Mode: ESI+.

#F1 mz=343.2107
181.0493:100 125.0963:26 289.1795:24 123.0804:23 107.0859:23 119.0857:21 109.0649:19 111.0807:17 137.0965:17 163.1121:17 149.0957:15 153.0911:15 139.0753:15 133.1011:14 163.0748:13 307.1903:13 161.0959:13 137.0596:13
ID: By mass alone: 163.1121 C11H15O+, 137.0965 C9H13O+, 133.1011 C10H13+, 125.0963 C8H13O+, 123.0804 C8H11O+, 119.0857 C9H11+, 111.0807 C7H11O+, 109.0649 C7H9O+, 107.0859 C8H11+. Observed at 3.2 min.

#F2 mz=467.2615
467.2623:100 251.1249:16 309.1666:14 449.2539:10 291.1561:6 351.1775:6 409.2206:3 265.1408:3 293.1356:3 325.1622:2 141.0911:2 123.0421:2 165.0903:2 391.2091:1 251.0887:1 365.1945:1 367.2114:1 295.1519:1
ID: By mass alone: 141.0911 C8H13O2+. Observed at 3.2 min.

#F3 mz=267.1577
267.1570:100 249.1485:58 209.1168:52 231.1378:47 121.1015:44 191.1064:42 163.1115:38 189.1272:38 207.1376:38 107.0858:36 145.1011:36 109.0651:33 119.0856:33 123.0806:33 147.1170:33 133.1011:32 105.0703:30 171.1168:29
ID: By mass alone: 163.1115 C11H15O+, 147.1170 C11H15+, 145.1011 C11H13+, 133.1011 C10H13+, 123.0806 C8H11O+, 119.0856 C9H11+, 109.0651 C7H9O+, 107.0858 C8H11+, 105.0703 C8H9+. Observed at 3.3 min.

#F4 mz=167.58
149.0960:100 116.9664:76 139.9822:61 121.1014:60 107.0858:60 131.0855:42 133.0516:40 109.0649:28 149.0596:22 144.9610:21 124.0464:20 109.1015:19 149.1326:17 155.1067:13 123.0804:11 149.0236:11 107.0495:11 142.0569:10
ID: No annotation. Observed at 3.3 min.

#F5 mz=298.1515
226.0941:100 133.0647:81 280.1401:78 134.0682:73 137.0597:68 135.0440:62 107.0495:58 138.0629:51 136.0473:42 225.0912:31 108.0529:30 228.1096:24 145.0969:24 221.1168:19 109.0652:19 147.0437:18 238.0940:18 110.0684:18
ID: Tentative composition C19H21O3+. What was isolated is the M+1 isotope of that ion. Observed at 3.2 min.

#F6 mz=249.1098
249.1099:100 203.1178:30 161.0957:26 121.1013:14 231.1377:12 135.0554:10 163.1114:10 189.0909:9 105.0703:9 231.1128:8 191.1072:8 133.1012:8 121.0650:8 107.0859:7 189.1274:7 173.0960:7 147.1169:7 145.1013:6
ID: By mass alone: 147.1169 C11H15+, 133.1012 C10H13+, 121.0650 C8H9O+, 107.0859 C8H11+, 105.0703 C8H9+. Observed at 3.2 min.

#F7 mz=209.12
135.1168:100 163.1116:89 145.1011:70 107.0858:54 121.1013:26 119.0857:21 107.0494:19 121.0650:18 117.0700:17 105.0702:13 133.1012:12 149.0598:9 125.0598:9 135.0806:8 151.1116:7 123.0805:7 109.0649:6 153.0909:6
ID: No confident match or formula. Observed at 3.3 min.

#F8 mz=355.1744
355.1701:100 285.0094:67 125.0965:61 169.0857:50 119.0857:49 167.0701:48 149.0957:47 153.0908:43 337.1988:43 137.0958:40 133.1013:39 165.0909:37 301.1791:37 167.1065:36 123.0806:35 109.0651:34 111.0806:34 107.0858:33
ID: By mass alone: 137.0958 C9H13O+, 133.1013 C10H13+, 125.0965 C8H13O+, 123.0806 C8H11O+, 119.0857 C9H11+, 111.0806 C7H11O+, 109.0651 C7H9O+, 107.0858 C8H11+. Observed at 3.2 min.

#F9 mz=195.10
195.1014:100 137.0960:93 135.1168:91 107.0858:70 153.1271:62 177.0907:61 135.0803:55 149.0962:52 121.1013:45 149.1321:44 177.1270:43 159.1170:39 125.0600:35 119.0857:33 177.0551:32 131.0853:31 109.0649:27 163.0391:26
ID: By mass alone: 149.0962 C10H13O+, 137.0960 C9H13O+, 135.1168 C10H15+, 135.0803 C9H11O+, 131.0853 C10H11+, 125.0600 C7H9O2+, 119.0857 C9H11+, 109.0649 C7H9O+, 107.0858 C8H11+. Observed at 3.3 min.

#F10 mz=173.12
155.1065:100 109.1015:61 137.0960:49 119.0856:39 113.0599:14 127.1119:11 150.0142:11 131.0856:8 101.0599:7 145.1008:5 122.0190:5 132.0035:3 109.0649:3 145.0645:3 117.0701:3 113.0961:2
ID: By mass alone: 145.1008 C11H13+, 131.0856 C10H11+, 119.0856 C9H11+. Observed at 3.3 min.

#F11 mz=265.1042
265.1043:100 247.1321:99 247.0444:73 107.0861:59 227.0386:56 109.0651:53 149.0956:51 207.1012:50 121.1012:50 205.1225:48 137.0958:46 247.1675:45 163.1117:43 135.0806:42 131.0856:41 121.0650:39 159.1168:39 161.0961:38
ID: By mass alone: 163.1117 C11H15O+, 137.0958 C9H13O+, 135.0806 C9H11O+, 121.0650 C8H9O+, 109.0651 C7H9O+, 107.0861 C8H11+. Observed at 3.2 min.

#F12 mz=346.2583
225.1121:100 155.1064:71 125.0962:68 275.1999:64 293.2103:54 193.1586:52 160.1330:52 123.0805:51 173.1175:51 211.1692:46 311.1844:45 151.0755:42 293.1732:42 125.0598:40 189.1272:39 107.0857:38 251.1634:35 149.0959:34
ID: By mass alone: 173.1175 C9H17O3+, 160.1330 C8H18NO2+, 155.1064 C9H15O2+, 125.0962 C8H13O+, 125.0598 C7H9O2+, 123.0805 C8H11O+, 107.0857 C8H11+. Observed at 3.2 min.

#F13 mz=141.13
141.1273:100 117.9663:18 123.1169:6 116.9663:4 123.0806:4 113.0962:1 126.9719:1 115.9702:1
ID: No annotation. Observed at 3.2 min.

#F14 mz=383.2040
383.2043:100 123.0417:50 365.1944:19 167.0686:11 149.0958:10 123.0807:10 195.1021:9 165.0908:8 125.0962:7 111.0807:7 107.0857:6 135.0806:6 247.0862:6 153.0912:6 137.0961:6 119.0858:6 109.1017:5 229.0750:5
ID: By mass alone: 149.0958 C10H13O+, 137.0961 C9H13O+, 135.0806 C9H11O+, 125.0962 C8H13O+, 123.0807 C8H11O+, 119.0858 C9H11+, 111.0807 C7H11O+, 109.1017 C8H13+, 107.0857 C8H11+. Observed at 3.2 min.

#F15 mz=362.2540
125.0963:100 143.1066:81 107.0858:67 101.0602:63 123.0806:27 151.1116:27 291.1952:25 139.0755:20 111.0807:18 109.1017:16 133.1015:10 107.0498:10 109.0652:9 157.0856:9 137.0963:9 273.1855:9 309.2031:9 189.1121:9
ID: By mass alone: 157.0856 C8H13O3+, 151.1116 C10H15O+, 143.1066 C8H15O2+, 137.0963 C9H13O+, 133.1015 C10H13+, 125.0963 C8H13O+, 123.0806 C8H11O+, 111.0807 C7H11O+, 109.1017 C8H13+, 109.0652 C7H9O+, 107.0858 C8H11+, 107.0498 C7H7O+, 101.0602 C5H9O2+. Observed at 3.3 min.

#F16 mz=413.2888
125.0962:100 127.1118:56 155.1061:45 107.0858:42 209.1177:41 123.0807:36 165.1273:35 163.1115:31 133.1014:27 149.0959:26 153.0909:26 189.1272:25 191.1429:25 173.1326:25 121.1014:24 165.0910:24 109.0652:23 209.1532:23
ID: By mass alone: 173.1326 C13H17+, 165.1273 C11H17O+, 149.0959 C10H13O+, 133.1014 C10H13+, 127.1118 C8H15O+, 125.0962 C8H13O+, 123.0807 C8H11O+, 109.0652 C7H9O+, 107.0858 C8H11+. Observed at 3.2 min.

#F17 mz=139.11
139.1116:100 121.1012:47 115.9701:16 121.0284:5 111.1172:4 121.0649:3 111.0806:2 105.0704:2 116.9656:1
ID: No annotation. Observed at 3.2 min.

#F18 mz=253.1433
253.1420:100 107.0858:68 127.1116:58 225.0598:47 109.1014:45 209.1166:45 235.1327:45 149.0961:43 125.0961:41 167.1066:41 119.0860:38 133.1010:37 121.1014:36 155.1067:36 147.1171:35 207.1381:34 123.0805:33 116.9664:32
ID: By mass alone: 155.1067 C9H15O2+, 149.0961 C10H13O+, 147.1171 C11H15+, 133.1010 C10H13+, 127.1116 C8H15O+, 125.0961 C8H13O+, 123.0805 C8H11O+, 119.0860 C9H11+, 109.1014 C8H13+, 107.0858 C8H11+. Observed at 3.2 min.

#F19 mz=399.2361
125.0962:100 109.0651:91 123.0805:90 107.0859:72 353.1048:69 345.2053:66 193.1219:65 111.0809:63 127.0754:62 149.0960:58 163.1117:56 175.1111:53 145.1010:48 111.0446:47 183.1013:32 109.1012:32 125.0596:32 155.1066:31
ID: By mass alone: 163.1117 C11H15O+, 155.1066 C9H15O2+, 149.0960 C10H13O+, 145.1010 C11H13+, 127.0754 C7H11O2+, 125.0962 C8H13O+, 125.0596 C7H9O2+, 123.0805 C8H11O+, 111.0809 C7H11O+, 111.0446 C6H7O2+, 109.1012 C8H13+, 109.0651 C7H9O+, 107.0859 C8H11+. Observed at 3.2 min.

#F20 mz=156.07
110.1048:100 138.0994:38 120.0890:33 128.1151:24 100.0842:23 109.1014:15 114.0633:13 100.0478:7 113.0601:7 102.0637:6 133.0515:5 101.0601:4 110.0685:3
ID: By mass alone: 109.1014 C8H13+. Observed at 3.3 min.

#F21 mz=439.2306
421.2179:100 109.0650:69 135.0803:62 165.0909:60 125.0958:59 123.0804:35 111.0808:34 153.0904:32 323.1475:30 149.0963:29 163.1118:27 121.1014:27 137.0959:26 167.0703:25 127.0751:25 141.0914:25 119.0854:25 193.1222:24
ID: By mass alone: 163.1118 C11H15O+, 149.0963 C10H13O+, 141.0914 C8H13O2+, 137.0959 C9H13O+, 135.0803 C9H11O+, 127.0751 C7H11O2+, 125.0958 C8H13O+, 123.0804 C8H11O+, 119.0854 C9H11+, 111.0808 C7H11O+, 109.0650 C7H9O+. Observed at 3.2 min.

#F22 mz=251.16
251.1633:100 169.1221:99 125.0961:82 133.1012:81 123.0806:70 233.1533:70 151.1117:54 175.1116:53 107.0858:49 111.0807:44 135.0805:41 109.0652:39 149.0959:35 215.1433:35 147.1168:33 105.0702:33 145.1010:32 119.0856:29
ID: By mass alone: 125.0961 C8H13O+, 111.0807 C7H11O+. Observed at 3.2 min.

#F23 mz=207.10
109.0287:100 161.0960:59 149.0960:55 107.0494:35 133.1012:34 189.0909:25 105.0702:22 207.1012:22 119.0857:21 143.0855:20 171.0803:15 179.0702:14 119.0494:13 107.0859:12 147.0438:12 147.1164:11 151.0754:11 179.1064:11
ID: By mass alone: 149.0960 C10H13O+, 147.1164 C11H15+, 143.0855 C11H11+, 133.1012 C10H13+, 119.0857 C9H11+, 109.0287 C6H5O2+, 107.0859 C8H11+, 107.0494 C7H7O+, 105.0702 C8H9+. Observed at 3.2 min.

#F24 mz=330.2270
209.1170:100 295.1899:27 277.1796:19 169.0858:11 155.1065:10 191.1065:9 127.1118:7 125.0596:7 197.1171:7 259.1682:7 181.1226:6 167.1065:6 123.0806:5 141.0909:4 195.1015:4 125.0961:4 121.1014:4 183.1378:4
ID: By mass alone: 155.1065 C9H15O2+, 127.1118 C8H15O+, 125.0596 C7H9O2+. Observed at 3.2 min.

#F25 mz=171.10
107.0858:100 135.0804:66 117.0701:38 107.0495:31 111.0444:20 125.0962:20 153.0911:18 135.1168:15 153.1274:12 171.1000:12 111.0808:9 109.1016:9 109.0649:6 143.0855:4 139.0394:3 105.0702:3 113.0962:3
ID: By mass alone: 125.0962 C8H13O+, 111.0808 C7H11O+, 111.0444 C6H7O2+, 109.1016 C8H13+, 109.0649 C7H9O+, 107.0858 C8H11+. Observed at 3.3 min.

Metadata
Listed for the study as a whole: Homo sapiens, Felis catus
Instrument: qExactive
Preparation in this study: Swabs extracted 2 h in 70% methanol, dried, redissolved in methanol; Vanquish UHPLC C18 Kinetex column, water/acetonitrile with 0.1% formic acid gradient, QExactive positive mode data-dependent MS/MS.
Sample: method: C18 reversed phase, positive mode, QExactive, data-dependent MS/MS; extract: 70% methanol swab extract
Data set: Fermentation Festival Samples GNPS
Accession: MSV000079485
